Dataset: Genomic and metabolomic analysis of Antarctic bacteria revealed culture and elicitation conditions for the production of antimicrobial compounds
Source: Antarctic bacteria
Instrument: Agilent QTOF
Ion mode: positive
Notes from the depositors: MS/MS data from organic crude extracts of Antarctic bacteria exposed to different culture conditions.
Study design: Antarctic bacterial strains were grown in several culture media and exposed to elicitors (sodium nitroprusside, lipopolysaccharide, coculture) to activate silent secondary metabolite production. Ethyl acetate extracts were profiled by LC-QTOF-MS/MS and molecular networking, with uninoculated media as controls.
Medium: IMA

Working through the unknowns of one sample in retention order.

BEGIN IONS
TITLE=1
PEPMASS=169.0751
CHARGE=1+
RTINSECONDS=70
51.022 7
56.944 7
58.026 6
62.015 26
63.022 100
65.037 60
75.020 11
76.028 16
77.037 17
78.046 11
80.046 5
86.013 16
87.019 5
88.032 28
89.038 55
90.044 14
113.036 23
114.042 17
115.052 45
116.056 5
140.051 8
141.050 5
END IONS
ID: [M+H]+ of C11H8N2; best candidate, uncertain: Norharman, c1ccc2c(c1)[nH]c1cnccc12. (p = 0.52).
Fragment ions: 89.038: C7H5+ loss of C4H4N2; 77.037: C6H5+ loss of C5H4N2; 65.037: C5H5+ loss of C6H4N2; 63.022: C5H3+ loss of C6H6N2; 51.022: C4H3+ loss of C7H6N2
Possible structures for C11H8N2 [M+H]+ (probability): Norharman, c1ccc2c(c1)[nH]c1cnccc12 (52%); C1=Cc2c[nH]c3cccc(c23)C=N1 (4%); other (44%)

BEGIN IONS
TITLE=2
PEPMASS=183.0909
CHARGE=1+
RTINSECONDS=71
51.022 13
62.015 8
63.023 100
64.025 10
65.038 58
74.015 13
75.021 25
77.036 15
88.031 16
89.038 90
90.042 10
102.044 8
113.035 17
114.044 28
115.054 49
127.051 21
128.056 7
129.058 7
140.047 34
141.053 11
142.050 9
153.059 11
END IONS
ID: [M+H]+ of C12H10N2; best candidate, uncertain: Harman, Cc1nccc2c1[nH]c1ccccc12. (p = 0.53).
Fragment ions: 115.054: C9H7+ loss of C3H4N2; 89.038: C7H5+ loss of C5H6N2; 65.038: C5H5+ loss of C7H6N2; 63.023: C5H3+ loss of C7H8N2; 51.022: C4H3+ loss of C8H8N2
Possible structures for C12H10N2 [M+H]+ (probability): Harman, Cc1nccc2c1[nH]c1ccccc12 (53%); Marinoquinoline A, Cc1nc2ccccc2c2cc[nH]c12 (3%); other (44%)

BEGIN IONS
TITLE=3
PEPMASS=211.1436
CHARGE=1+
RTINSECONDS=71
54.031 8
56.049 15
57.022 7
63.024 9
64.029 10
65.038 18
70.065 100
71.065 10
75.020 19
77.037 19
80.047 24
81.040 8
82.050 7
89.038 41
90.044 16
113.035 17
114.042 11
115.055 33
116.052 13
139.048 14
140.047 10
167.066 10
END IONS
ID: Likely formula C11H18N2O2 ([M+H]+, ion C11H19N2O2+). (p = 0.73).
Fragment ions: 139.048: C6H7N2O2+ loss of C5H12; 115.055: C9H7+ loss of C2H12N2O2; 113.035: C4H5N2O2+ loss of C7H14; 89.038: C7H5+ loss of C4H14N2O2; 77.037: C6H5+ loss of C5H14N2O2; 70.065: C4H8N+ loss of C7H11NO2; 65.038: C5H5+ loss of C6H14N2O2; 63.024: C5H3+ loss of C6H16N2O2; 56.049: C3H6N+ loss of C8H13NO2

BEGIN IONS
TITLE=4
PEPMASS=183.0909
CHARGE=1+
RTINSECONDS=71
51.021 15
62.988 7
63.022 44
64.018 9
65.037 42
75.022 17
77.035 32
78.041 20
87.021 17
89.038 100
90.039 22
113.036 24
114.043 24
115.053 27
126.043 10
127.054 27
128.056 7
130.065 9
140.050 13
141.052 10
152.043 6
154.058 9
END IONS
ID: [M+H]+ of C12H10N2; best candidate, uncertain: Harman, Cc1nccc2c1[nH]c1ccccc12. (p = 0.52).
Fragment ions: 140.050: C10H6N+ loss of C2H5N; 130.065: C9H8N+ loss of C3H3N; 127.054: C10H7+ loss of C2H4N2; 115.053: C9H7+ loss of C3H4N2; 89.038: C7H5+ loss of C5H6N2; 65.037: C5H5+ loss of C7H6N2; 64.018: C4H2N+ loss of C8H9N; 63.022: C5H3+ loss of C7H8N2; 51.021: C4H3+ loss of C8H8N2
Possible structures for C12H10N2 [M+H]+ (probability): Harman, Cc1nccc2c1[nH]c1ccccc12 (52%); Marinoquinoline A, Cc1nc2ccccc2c2cc[nH]c12 (3%); other (45%)

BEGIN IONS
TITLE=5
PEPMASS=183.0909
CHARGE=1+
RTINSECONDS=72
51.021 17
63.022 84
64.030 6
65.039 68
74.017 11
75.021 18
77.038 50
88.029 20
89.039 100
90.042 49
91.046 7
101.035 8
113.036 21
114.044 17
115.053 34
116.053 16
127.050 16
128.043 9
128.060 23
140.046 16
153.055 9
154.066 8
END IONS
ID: [M+H]+ of C12H10N2; best candidate, uncertain: Harman, Cc1nccc2c1[nH]c1ccccc12. (p = 0.53).
Fragment ions: 115.053: C9H7+ loss of C3H4N2; 89.039: C7H5+ loss of C5H6N2; 77.038: C6H5+ loss of C6H6N2; 65.039: C5H5+ loss of C7H6N2; 63.022: C5H3+ loss of C7H8N2; 51.021: C4H3+ loss of C8H8N2
Possible structures for C12H10N2 [M+H]+ (probability): Harman, Cc1nccc2c1[nH]c1ccccc12 (53%); Marinoquinoline A, Cc1nc2ccccc2c2cc[nH]c12 (3%); other (44%)

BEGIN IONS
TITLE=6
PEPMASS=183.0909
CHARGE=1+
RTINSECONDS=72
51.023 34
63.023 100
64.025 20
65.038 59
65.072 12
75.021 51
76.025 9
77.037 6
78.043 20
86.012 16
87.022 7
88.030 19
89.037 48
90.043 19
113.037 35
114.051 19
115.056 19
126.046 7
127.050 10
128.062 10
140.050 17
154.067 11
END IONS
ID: [M+H]+ of C12H10N2; best candidate, uncertain: Harman, Cc1nccc2c1[nH]c1ccccc12. (p = 0.52).
Fragment ions: 140.050: C10H6N+ loss of C2H5N; 113.037: C9H5+ loss of C3H6N2; 89.037: C7H5+ loss of C5H6N2; 77.037: C6H5+ loss of C6H6N2; 65.038: C5H5+ loss of C7H6N2; 63.023: C5H3+ loss of C7H8N2; 51.023: C4H3+ loss of C8H8N2
Possible structures for C12H10N2 [M+H]+ (probability): Harman, Cc1nccc2c1[nH]c1ccccc12 (52%); Marinoquinoline A, Cc1nc2ccccc2c2cc[nH]c12 (3%); other (45%)

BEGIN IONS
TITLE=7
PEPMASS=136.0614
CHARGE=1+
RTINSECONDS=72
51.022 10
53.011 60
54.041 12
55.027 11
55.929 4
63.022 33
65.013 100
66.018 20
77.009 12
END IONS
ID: The ion is C5H6N5+. A better scan would help confirm this.

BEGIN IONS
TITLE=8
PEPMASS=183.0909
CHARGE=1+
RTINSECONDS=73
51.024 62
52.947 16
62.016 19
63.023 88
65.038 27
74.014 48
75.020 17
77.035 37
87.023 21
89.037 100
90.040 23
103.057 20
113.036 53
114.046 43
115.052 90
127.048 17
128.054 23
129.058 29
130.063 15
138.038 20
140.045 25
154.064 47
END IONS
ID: [M+H]+ of C12H10N2; best candidate, uncertain: Harman, Cc1nccc2c1[nH]c1ccccc12. (p = 0.52).
Fragment ions: 154.064: C11H8N+ loss of CH3N; 89.037: C7H5+ loss of C5H6N2; 65.038: C5H5+ loss of C7H6N2; 63.023: C5H3+ loss of C7H8N2; 51.024: C4H3+ loss of C8H8N2
Possible structures for C12H10N2 [M+H]+ (probability): Harman, Cc1nccc2c1[nH]c1ccccc12 (52%); Marinoquinoline A, Cc1nc2ccccc2c2cc[nH]c12 (3%); other (45%)

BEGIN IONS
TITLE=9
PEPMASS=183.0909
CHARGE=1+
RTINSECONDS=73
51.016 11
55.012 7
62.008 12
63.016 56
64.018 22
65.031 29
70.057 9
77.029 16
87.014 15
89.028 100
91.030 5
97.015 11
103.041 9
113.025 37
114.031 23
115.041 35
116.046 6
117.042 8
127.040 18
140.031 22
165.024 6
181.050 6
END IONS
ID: Tentative composition C12H11N2+. A better scan would help confirm this. Some main peaks are unassigned, so the spectrum may be mixed.

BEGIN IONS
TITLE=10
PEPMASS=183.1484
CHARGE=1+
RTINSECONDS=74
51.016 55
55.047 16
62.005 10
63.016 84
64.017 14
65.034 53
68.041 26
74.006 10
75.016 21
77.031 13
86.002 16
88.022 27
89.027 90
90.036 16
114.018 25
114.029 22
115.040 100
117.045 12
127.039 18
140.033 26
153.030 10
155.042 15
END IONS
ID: Tentative composition C10H19N2O+. A better scan would help confirm this. Some main peaks are unassigned, so the spectrum may be mixed.

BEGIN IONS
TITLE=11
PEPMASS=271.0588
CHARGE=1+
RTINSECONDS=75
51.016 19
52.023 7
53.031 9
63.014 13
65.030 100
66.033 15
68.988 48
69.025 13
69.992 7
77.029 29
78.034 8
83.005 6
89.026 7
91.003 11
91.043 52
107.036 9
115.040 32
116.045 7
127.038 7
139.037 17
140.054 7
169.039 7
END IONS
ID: Tentative composition C15H11O5+. A better scan would help confirm this. Some main peaks are unassigned, so the spectrum may be mixed.

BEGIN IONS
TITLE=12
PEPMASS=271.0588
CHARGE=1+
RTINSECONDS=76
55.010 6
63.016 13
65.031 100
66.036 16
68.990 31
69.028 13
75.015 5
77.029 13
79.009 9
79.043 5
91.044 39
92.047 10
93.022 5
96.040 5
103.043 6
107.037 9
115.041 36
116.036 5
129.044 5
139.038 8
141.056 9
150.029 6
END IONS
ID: Tentative composition C15H11O5+. A better scan would help confirm this. Some main peaks are unassigned, so the spectrum may be mixed.

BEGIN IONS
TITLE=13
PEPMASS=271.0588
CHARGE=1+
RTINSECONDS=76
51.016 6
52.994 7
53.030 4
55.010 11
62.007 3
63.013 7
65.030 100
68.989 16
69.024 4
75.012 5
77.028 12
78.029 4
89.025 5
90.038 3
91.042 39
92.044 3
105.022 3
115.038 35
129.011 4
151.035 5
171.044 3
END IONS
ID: Tentative composition C15H11O5+. A better scan would help confirm this. Some main peaks are unassigned, so the spectrum may be mixed.

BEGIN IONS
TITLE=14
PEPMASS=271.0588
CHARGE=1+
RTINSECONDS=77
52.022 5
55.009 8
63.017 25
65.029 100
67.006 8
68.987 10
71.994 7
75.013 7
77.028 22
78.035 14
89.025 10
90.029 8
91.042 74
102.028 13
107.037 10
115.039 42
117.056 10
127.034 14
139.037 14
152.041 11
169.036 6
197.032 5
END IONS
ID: Tentative composition C15H11O5+. A better scan would help confirm this. Some main peaks are unassigned, so the spectrum may be mixed.

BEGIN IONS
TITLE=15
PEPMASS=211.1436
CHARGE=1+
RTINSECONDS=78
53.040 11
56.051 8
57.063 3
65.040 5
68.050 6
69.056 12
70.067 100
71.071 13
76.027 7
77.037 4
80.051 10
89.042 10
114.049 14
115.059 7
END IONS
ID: Likely formula C11H18N2O2 ([M+H]+, ion C11H19N2O2+). Some main peaks are unassigned, so the spectrum may be mixed.
